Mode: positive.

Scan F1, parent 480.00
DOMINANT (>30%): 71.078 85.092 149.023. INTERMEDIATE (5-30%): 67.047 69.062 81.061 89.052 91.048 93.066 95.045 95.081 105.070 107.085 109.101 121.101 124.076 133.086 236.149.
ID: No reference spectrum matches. No formula scored well. By mass alone: 149.023 C8H5O3+, 133.086 C6H13O3+, 124.076 C7H10NO+, 121.101 C9H13+, 109.101 C8H13+, 107.085 C8H11+, 105.070 C8H9+. Commonly read as 149.023 (phthalate), though other structures fit. Observed at 19.8 min.

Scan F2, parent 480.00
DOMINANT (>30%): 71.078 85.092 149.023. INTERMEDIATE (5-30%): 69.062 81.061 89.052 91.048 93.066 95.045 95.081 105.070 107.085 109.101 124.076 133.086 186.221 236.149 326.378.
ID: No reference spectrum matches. No formula scored well. By mass alone: 149.023 C8H5O3+, 133.086 C6H13O3+, 124.076 C7H10NO+, 109.101 C8H13+, 107.085 C8H11+, 105.070 C8H9+. Commonly read as 149.023 (phthalate), though other structures fit. Observed at 19.8 min.

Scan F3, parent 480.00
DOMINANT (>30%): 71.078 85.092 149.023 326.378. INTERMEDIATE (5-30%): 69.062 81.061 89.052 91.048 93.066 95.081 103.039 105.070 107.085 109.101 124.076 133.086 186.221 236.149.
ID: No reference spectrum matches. No formula scored well. By mass alone: 149.023 C8H5O3+, 133.086 C6H13O3+, 124.076 C7H10NO+, 109.101 C8H13+, 107.085 C8H11+, 105.070 C8H9+, 103.039 C4H7O3+. Commonly read as 149.023 (phthalate), 133.086 (polyethylene glycol unit), though other structures fit. Observed at 19.8 min.

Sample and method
Species named by the depositors: Water
Material: river water passive sampler extract
Method: in-house method, reversed-phase LC-HRMS
